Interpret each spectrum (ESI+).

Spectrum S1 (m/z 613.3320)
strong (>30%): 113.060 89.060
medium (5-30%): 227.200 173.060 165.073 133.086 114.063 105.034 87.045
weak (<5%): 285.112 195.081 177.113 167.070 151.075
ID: By mass alone: 113.060 C6H9O2+, 89.060 C4H9O2+, 87.045 C4H7O2+. Retention time: 16.4 min.

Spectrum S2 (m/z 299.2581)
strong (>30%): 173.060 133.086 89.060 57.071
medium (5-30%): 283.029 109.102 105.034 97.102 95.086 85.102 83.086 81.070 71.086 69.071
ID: By mass alone: 109.102 C8H13+, 97.102 C7H13+, 95.086 C7H11+, 89.060 C4H9O2+, 85.102 C6H13+, 83.086 C6H11+, 81.070 C6H9+, 71.086 C5H11+, 69.071 C5H9+, 57.071 C4H9+. Retention time: 16.4 min.

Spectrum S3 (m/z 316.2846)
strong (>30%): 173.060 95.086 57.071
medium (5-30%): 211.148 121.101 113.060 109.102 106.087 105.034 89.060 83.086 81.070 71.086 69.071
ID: By mass alone: 113.060 C6H9O2+, 109.102 C8H13+, 106.087 C4H12NO2+, 95.086 C7H11+, 89.060 C4H9O2+, 83.086 C6H11+, 81.070 C6H9+, 71.086 C5H11+, 69.071 C5H9+, 57.071 C4H9+. Retention time: 16.4 min.

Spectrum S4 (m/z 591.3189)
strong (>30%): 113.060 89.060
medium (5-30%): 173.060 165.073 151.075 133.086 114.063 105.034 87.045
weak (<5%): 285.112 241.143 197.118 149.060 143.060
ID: By mass alone: 113.060 C6H9O2+, 89.060 C4H9O2+, 87.045 C4H7O2+. Retention time: 16.4 min.

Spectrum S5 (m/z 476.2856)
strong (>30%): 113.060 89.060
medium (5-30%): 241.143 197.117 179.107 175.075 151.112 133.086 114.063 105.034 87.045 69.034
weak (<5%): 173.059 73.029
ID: By mass alone: 113.060 C6H9O2+, 89.060 C4H9O2+, 87.045 C4H7O2+, 69.034 C4H5O+. Retention time: 16.4 min.

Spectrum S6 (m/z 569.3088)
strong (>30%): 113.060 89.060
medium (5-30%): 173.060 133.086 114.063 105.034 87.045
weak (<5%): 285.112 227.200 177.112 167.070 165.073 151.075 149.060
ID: By mass alone: 113.060 C6H9O2+, 89.060 C4H9O2+, 87.045 C4H7O2+. Retention time: 16.4 min.

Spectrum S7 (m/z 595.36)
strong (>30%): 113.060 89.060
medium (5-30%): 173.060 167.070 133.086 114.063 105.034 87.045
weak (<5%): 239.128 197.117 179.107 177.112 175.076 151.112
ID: By mass alone: 113.060 C6H9O2+, 89.060 C4H9O2+, 87.045 C4H7O2+. Retention time: 16.4 min.

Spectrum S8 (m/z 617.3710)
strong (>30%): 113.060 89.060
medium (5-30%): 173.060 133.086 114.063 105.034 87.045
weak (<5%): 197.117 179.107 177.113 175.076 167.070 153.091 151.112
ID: By mass alone: 113.060 C6H9O2+, 89.060 C4H9O2+, 87.045 C4H7O2+. Retention time: 16.4 min.

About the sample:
Source: Theonella swinhoei
Mass spectrometer: Q Exactive
Preparation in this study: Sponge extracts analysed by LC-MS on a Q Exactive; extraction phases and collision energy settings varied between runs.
Study: Theonella swinhoei (white chemotype)
MassIVE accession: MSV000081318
